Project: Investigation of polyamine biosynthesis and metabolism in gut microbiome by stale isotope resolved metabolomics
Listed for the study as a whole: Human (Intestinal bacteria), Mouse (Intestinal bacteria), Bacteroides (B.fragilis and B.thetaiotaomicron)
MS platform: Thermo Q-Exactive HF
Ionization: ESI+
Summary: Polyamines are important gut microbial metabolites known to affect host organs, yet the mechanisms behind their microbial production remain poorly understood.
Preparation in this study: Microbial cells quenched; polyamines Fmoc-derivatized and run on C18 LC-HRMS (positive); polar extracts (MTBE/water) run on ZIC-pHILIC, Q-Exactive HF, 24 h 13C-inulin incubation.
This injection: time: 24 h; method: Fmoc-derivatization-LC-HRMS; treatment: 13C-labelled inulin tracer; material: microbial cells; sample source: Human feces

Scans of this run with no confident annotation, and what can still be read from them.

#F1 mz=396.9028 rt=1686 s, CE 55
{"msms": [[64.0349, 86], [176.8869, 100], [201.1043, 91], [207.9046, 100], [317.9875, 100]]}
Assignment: Reads as inorganic or metal-containing ion.

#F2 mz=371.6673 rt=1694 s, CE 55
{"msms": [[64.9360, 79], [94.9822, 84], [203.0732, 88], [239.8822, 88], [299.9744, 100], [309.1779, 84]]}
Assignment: Reads as inorganic or metal-containing ion.

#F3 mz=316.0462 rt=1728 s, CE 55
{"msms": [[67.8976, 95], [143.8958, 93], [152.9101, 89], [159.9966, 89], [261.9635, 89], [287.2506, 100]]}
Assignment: Reads as inorganic or metal-containing ion.

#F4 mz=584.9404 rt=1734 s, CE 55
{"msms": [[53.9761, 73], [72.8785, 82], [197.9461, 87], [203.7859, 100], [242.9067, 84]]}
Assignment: Reads as inorganic or metal-containing ion.

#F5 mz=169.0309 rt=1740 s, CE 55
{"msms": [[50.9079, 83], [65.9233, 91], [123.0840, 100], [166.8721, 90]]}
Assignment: Reads as inorganic or metal-containing ion.

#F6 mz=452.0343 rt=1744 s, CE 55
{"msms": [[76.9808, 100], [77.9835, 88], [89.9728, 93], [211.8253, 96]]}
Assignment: Reads as inorganic or metal-containing ion.

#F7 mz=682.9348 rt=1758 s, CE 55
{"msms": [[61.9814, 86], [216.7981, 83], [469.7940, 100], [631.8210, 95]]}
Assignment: Reads as inorganic or metal-containing ion.

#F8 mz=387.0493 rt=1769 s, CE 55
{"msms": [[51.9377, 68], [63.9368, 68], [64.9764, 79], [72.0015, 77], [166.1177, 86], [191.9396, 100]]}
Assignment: Reads as inorganic or metal-containing ion.

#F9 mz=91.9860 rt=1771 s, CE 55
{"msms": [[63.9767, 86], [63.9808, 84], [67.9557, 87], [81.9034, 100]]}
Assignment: Reads as inorganic or metal-containing ion.

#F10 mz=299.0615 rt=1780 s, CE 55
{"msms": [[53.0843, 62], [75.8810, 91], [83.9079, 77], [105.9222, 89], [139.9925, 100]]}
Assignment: Reads as inorganic or metal-containing ion.

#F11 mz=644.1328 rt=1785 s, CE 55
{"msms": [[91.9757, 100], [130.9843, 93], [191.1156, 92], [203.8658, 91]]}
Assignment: Reads as inorganic or metal-containing ion.

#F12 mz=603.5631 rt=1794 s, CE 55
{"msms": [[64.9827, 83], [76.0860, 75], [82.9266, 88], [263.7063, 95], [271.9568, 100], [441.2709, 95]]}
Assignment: Reads as inorganic or metal-containing ion.

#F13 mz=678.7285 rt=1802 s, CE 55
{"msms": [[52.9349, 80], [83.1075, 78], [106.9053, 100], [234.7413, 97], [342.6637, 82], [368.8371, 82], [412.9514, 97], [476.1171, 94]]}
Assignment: Reads as inorganic or metal-containing ion.

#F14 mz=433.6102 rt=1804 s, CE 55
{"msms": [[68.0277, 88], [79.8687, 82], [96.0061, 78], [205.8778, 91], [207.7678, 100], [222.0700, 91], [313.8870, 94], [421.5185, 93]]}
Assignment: Reads as inorganic or metal-containing ion.

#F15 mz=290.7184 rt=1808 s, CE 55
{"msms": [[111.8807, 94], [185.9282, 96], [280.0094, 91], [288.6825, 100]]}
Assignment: Reads as inorganic or metal-containing ion.

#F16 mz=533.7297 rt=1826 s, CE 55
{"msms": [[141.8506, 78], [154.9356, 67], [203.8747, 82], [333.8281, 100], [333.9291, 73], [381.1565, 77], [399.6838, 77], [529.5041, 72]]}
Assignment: Reads as inorganic or metal-containing ion.

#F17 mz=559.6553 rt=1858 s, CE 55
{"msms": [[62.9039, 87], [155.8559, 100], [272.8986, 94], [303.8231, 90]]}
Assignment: Reads as inorganic or metal-containing ion.

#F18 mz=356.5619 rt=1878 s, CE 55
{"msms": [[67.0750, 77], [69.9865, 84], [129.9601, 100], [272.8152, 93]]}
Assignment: Reads as inorganic or metal-containing ion.

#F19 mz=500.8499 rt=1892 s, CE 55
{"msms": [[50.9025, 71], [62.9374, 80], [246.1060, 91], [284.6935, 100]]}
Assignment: Reads as inorganic or metal-containing ion.

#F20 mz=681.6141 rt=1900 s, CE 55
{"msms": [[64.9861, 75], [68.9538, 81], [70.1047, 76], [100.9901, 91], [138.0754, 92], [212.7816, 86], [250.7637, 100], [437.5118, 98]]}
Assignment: Reads as inorganic or metal-containing ion.

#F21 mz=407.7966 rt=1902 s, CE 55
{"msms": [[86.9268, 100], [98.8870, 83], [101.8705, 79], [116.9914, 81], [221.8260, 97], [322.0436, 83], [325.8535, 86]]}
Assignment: Reads as inorganic or metal-containing ion.

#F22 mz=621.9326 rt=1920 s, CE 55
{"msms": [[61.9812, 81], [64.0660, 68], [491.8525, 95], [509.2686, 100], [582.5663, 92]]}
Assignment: Reads as inorganic or metal-containing ion.
